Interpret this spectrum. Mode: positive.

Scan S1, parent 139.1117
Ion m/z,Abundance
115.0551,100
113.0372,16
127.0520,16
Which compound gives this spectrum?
Best ion formula, uncertain: C9H15O+. Much of the strong signal is not assigned to this ion. Observed at 377 s. Collision energy 15.

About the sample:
MS platform: Waters SYNAPT G2-S
